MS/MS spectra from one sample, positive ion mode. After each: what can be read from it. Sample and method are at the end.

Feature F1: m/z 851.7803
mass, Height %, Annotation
428.402, 3, 
427.398, 24, 
426.395, 76, C26H52NO3+
425.383, 10, 
424.380, 32, C26H50NO3+
409.388, 2, 
408.384, 8, C26H50NO2+
381.392, 2, 
380.389, 8, C25H50NO+
309.316, 3, 
119.089, 6, 
118.086, 100, C5H12NO2+
116.070, 13, C5H10NO2+
Call: Ion formula probably C52H103N2O6+. This scan alone may not settle the call. (p = 0.90). Retention time: 9.9 min.

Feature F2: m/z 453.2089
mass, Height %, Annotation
453.208, 49, C21H34NaO9+ (precursor)
451.230, 56, 
379.169, 33, 
366.375, 52, 
325.153, 32, 
324.141, 28, 
283.118, 28, C14H19O6+ (C7H15NaO3 lost)
267.124, 41, 
255.119, 30, 
253.105, 38, C11H18NaO5+
251.128, 31, C14H19O4+
251.094, 36, 
237.111, 69, 
235.129, 42, 
235.093, 36, C11H16NaO4+
225.074, 33, 
221.115, 33, C11H18NaO3+
210.087, 31, 
209.081, 100, C11H13O4+
205.084, 29, C10H14NaO3+
197.080, 44, C10H13O4+
195.100, 32, 
193.084, 29, C9H14NaO3+
191.068, 46, C9H12NaO3+
179.103, 53, C9H16NaO2+
165.089, 39, C8H14NaO2+
123.042, 66, 
121.063, 40, 
Call: Ion formula probably C21H34NaO9+. This scan alone may not settle the call. (p = 0.78). Retention time: 10.7 min.

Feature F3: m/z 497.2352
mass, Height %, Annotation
497.236, 49, C23H38NaO10+ (precursor)
495.263, 60, 
495.215, 50, 
325.161, 48, C15H26NaO6+ (C8H12O4 lost)
309.170, 45, C17H25O5+ (C6H13NaO5 lost)
295.151, 43, C14H24NaO5+
293.135, 42, C14H22NaO5+
267.122, 39, C14H19O5+
265.136, 43, 
255.119, 52, C11H20NaO5+
253.103, 57, 
251.086, 47, C20H11+
239.122, 46, 
237.108, 88, C11H18NaO4+
235.096, 46, C13H15O4+
223.095, 55, 
222.122, 39, 
221.114, 36, C11H18NaO3+
209.076, 62, 
197.078, 66, C8H14NaO4+
193.083, 48, C9H14NaO3+
183.065, 37, C9H11O4+
181.082, 81, C8H14NaO3+
179.102, 39, 
179.069, 79, 
137.058, 83, C6H10NaO2+
123.042, 100, 
121.062, 66, C6H10NaO+
Call: Likely formula C23H38O10 ([M+Na]+, ion C23H38NaO10+). This scan alone may not settle the call. (p = 0.82). Retention time: 10.5 min.

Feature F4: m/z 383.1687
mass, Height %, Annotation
383.167, 14, C17H28NaO8+ (precursor)
381.195, 17, 
381.152, 16, 
323.147, 17, C17H23O6+ (H5NaO2 lost)
311.146, 14, C14H24NaO6+ (C3H4O2 lost)
255.119, 62, C11H20NaO5+ (C6H8O3 lost)
253.137, 12, 
253.108, 33, C13H17O5+ (C4H11NaO3 lost)
251.089, 23, C11H16NaO5+ (C6H12O3 lost)
237.110, 35, C11H18NaO4+ (C6H10O4 lost)
235.135, 20, 
223.093, 31, 
209.078, 62, C9H14NaO4+ (C8H14O4 lost)
197.079, 42, C8H14NaO4+ (C9H14O4 lost)
195.098, 22, C9H16NaO3+ (C8H12O5 lost)
193.083, 35, C9H14NaO3+ (C8H14O5 lost)
183.062, 27, C7H12NaO4+
181.083, 26, C8H14NaO3+
180.073, 15, 
179.069, 25, 
177.085, 18, 
165.051, 16, 
164.078, 18, 
163.075, 15, C10H11O2+
137.057, 37, C6H10NaO2+
136.054, 14, 
123.040, 100, 
121.065, 32, C8H9O+
Call: Likely formula C17H28O8 ([M+Na]+, ion C17H28NaO8+). (p = 0.87). Retention time: 10.6 min.

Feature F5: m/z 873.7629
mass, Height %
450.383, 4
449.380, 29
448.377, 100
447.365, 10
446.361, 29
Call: Ion formula probably C52H102N2NaO6+. This ion alone may not settle the call. (p = 0.87). Retention time: 9.9 min.

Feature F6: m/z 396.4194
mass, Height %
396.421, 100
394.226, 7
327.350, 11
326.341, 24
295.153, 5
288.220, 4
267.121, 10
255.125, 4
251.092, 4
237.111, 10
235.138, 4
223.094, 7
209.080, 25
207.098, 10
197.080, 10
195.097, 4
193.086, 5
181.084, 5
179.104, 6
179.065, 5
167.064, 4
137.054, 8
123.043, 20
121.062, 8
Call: Composition C26H54NO+; not identified further. This scan alone may not settle the call. Retention time: 11.1 min.

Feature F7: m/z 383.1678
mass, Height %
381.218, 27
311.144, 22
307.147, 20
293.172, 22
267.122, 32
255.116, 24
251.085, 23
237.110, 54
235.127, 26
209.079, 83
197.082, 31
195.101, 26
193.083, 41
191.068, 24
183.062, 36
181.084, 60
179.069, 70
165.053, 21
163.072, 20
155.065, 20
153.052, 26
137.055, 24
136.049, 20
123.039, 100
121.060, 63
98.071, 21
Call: Ion formula probably C17H28NaO8+. This scan alone may not settle the call. Retention time: 10.1 min.

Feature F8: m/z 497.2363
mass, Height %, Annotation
495.257, 41, 
311.146, 38, C14H24NaO6+ (C9H14O4 lost)
309.134, 28, 
295.152, 35, C14H24NaO5+
291.159, 25, C17H23O4+
277.143, 26, C16H21O4+
267.122, 38, C14H19O5+
251.124, 44, C12H20NaO4+
239.131, 28, 
237.109, 49, C11H18NaO4+
235.128, 30, 
235.092, 28, 
223.095, 37, C10H16NaO4+
221.116, 36, 
211.093, 32, 
209.077, 44, 
205.086, 26, C12H13O3+
197.080, 42, C10H13O4+
195.097, 52, 
193.084, 36, 
181.085, 58, C10H13O3+
179.068, 34, C8H12NaO3+
177.087, 22, 
165.055, 29, C9H9O3+
163.076, 45, C10H11O2+
137.056, 63, 
123.041, 100, 
121.063, 71, C6H10NaO+
Call: Likely formula C23H38O10 ([M+Na]+, ion C23H38NaO10+). (p = 0.88). Retention time: 10.9 min.

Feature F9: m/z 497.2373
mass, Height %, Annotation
497.236, 28, C23H38NaO10+ (precursor)
495.260, 34, 
494.569, 21, 
367.171, 34, C17H28NaO7+ (C6H10O3 lost)
365.161, 24, 
325.167, 22, 
309.168, 27, C15H26NaO5+ (C8H12O5 lost)
293.136, 23, C14H22NaO5+
281.132, 18, 
265.102, 21, 
251.126, 26, 
251.089, 20, C11H16NaO5+
249.117, 29, 
239.091, 23, C12H15O5+
237.110, 68, C11H18NaO4+
235.130, 27, C12H20NaO3+
223.092, 40, 
209.082, 30, 
195.099, 30, C9H16NaO3+
193.084, 44, C9H14NaO3+
181.082, 64, 
179.067, 29, C8H12NaO3+
177.090, 23, 
165.088, 25, C8H14NaO2+
138.063, 28, 
137.057, 20, C6H10NaO2+
123.041, 100, 
121.062, 31, C6H10NaO+
Call: Ion formula probably C23H38NaO10+. (p = 0.67). Retention time: 10.7 min.

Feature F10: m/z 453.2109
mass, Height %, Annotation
453.210, 48, C21H34NaO9+ (precursor)
451.312, 20, 
451.268, 22, 
451.218, 38, 
450.285, 22, 
365.190, 19, 
325.163, 34, C17H25O6+ (C4H9NaO3 lost)
323.144, 22, 
293.171, 21, C15H26NaO4+ (C6H8O5 lost)
293.132, 20, 
281.135, 28, C13H22NaO5+ (C8H12O4 lost)
277.144, 22, 
251.088, 20, C11H16NaO5+
249.109, 25, C12H18NaO4+
237.107, 45, 
235.126, 34, 
223.097, 31, C12H15O4+
221.114, 21, C11H18NaO3+
209.077, 100, 
205.084, 23, C10H14NaO3+
195.100, 21, C9H16NaO3+
193.086, 45, C11H13O3+
181.078, 23, 
179.067, 31, C8H12NaO3+
151.076, 20, C9H11O2+
137.057, 26, C6H10NaO2+
123.042, 64, 
121.063, 19, C6H10NaO+
Call: Ion formula probably C21H34NaO9+. This scan alone may not settle the call. (p = 0.85). Retention time: 10.8 min.

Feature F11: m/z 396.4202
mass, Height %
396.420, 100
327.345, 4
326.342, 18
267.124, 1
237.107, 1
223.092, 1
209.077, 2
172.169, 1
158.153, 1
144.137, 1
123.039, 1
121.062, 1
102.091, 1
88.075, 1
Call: Ranked ion formulas (unconfirmed): C26H54NO+ (48% of fragment height). If right, neutral C26H53NO, [M+H]+. Assuming C26H54NO+: main product ions: 326.342 C21H44NO+, 102.091 C5H12NO+, 88.075 C4H10NO+. Retention time: 11.0 min.

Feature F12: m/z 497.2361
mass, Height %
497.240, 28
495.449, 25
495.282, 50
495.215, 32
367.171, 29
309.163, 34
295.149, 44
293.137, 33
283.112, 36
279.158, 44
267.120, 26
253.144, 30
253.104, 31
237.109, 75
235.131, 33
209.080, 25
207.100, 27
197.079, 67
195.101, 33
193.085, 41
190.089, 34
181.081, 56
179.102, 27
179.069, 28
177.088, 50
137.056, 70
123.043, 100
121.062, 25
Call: Composition C23H38NaO10+; not identified further. This scan alone may not settle the call. Retention time: 10.6 min.

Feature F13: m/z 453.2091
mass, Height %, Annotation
453.209, 39, C21H34NaO9+ (precursor)
451.228, 32, 
450.255, 20, 
333.203, 21, C18H30NaO4+ (C3H4O5 lost)
325.164, 31, C17H25O6+ (C4H9NaO3 lost)
323.146, 29, C15H24NaO6+ (C6H10O3 lost)
295.153, 20, C16H23O5+ (C5H11NaO4 lost)
293.139, 23, C16H21O5+ (C5H13NaO4 lost)
279.159, 22, C16H23O4+ (C5H11NaO5 lost)
267.119, 24, 
265.104, 28, C12H18NaO5+ (C9H16O4 lost)
253.146, 24, 
253.106, 21, C13H17O5+
237.113, 31, 
235.130, 26, C12H20NaO3+
235.091, 20, 
223.095, 61, C10H16NaO4+
209.077, 100, 
197.077, 25, C8H14NaO4+
193.083, 46, C9H14NaO3+
191.066, 23, 
181.085, 47, 
179.105, 39, 
179.065, 24, 
163.075, 23, C10H11O2+
137.059, 28, C8H9O2+
123.042, 94, 
121.061, 22, 
Call: Ion formula probably C21H34NaO9+. This scan alone may not settle the call. (p = 0.78). Retention time: 11.1 min.

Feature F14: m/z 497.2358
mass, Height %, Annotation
497.234, 25, C23H38NaO10+ (precursor)
495.259, 50, 
494.572, 25, 
309.165, 24, 
295.153, 38, C16H23O5+
281.106, 23, 
279.123, 37, C15H19O5+
277.144, 31, 
267.122, 33, C14H19O5+
255.121, 24, 
253.143, 33, C14H21O4+
251.125, 31, C12H20NaO4+
237.109, 60, C11H18NaO4+
235.130, 26, C12H20NaO3+
221.116, 58, 
211.096, 41, C11H15O4+
209.079, 59, 
195.099, 46, C9H16NaO3+
181.084, 73, C8H14NaO3+
179.105, 24, C9H16NaO2+
179.068, 34, C8H12NaO3+
177.087, 25, 
163.074, 29, C10H11O2+
137.058, 84, C6H10NaO2+
123.044, 100, 
121.061, 44, 
95.046, 25, C4H8NaO+
89.061, 27, 
Call: Ion formula probably C23H38NaO10+. (p = 0.67). Retention time: 10.5 min.

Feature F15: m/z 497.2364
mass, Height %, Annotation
497.240, 46, C23H38NaO10+ (precursor)
495.255, 28, 
367.177, 31, 
309.169, 38, C17H25O5+ (C6H13NaO5 lost)
309.133, 28, C16H21O6+ (C7H17NaO4 lost)
295.151, 50, C14H24NaO5+
281.099, 26, C12H18NaO6+
279.121, 31, C13H20NaO5+
267.121, 31, C14H19O5+
253.103, 26, 
251.124, 35, 
251.091, 21, C13H15O5+
239.092, 21, 
237.146, 25, C12H22NaO3+
237.110, 81, C11H18NaO4+
223.098, 27, 
209.079, 38, C9H14NaO4+
197.075, 32, 
195.101, 40, C11H15O3+
183.062, 22, C7H12NaO4+
181.085, 84, 
179.067, 34, C8H12NaO3+
165.052, 28, C7H10NaO3+
158.967, 22, 
153.053, 27, C6H10NaO3+
137.057, 65, C6H10NaO2+
123.041, 100, 
121.062, 57, C6H10NaO+
Call: Ion formula probably C23H38NaO10+. (p = 0.67). Retention time: 10.6 min.

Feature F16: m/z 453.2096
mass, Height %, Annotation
451.225, 41, 
394.229, 20, 
281.134, 27, 
267.120, 38, C12H20NaO5+ (C9H14O4 lost)
265.140, 21, C13H22NaO4+ (C8H12O5 lost)
265.106, 31, C14H17O5+ (C7H17NaO4 lost)
253.137, 21, 
249.108, 30, 
239.092, 19, C12H15O5+
237.144, 21, 
237.110, 35, 
225.073, 19, C9H14NaO5+
223.097, 34, C12H15O4+
221.112, 20, 
221.077, 18, C10H14NaO4+
209.080, 100, 
205.079, 23, 
197.078, 32, C8H14NaO4+
194.086, 17, 
193.083, 30, C9H14NaO3+
183.062, 17, C7H12NaO4+
181.082, 17, C8H14NaO3+
179.106, 24, C11H15O2+
179.068, 44, C8H12NaO3+
177.088, 33, C9H14NaO2+
137.057, 27, C6H10NaO2+
125.107, 22, 
123.042, 84, 
Call: Ion formula probably C21H34NaO9+. (p = 0.80). Retention time: 10.7 min.

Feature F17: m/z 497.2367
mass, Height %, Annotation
495.242, 17, 
494.574, 19, 
365.196, 23, C20H29O6+ (C3H9NaO4 lost)
351.177, 17, C17H28NaO6+ (C6H10O4 lost)
337.161, 20, C16H26NaO6+ (C7H12O4 lost)
309.129, 20, C14H22NaO6+ (C9H16O4 lost)
307.150, 23, C15H24NaO5+ (C8H14O5 lost)
295.150, 33, 
293.134, 29, 
267.120, 24, C12H20NaO5+
255.121, 37, C11H20NaO5+
253.106, 27, C13H17O5+
251.125, 19, C12H20NaO4+
251.089, 19, C11H16NaO5+
237.110, 54, C11H18NaO4+
235.129, 46, C12H20NaO3+
209.079, 38, C9H14NaO4+
205.081, 18, 
197.078, 23, C8H14NaO4+
195.098, 25, C9H16NaO3+
193.083, 30, C9H14NaO3+
181.081, 45, 
179.103, 20, C9H16NaO2+
179.067, 31, C8H12NaO3+
177.089, 31, 
163.073, 35, C8H12NaO2+
137.057, 18, C6H10NaO2+
123.040, 100, 
Call: Likely formula C23H38O10 ([M+Na]+, ion C23H38NaO10+). This scan alone may not settle the call. (p = 0.84). Retention time: 10.6 min.

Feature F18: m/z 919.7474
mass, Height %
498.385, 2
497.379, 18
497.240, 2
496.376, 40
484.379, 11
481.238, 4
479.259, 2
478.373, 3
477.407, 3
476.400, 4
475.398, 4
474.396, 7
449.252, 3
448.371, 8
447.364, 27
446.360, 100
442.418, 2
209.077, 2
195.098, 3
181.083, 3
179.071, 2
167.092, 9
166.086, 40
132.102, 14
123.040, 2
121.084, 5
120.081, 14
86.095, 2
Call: Fragments with one fitting formula: 132.102 C6H14NO2+, 120.081 C8H10N+. Retention time: 10.1 min.

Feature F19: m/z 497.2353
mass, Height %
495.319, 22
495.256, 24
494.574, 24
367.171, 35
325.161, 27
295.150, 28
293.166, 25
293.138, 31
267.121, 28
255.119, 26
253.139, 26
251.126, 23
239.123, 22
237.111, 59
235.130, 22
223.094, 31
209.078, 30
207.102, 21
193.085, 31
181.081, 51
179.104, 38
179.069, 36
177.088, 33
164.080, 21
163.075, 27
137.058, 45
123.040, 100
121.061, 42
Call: Ion formula probably C23H38NaO10+. This scan alone may not settle the call. Retention time: 10.5 min.

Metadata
MS platform: maXis
Run type: standard
Method: LC-MS/MS positive mode, maXis Q-ToF
Material: synthetic N-acyl amide mixture from C21:0 fatty acid
Study: Synthetic mixtures of acyl amides
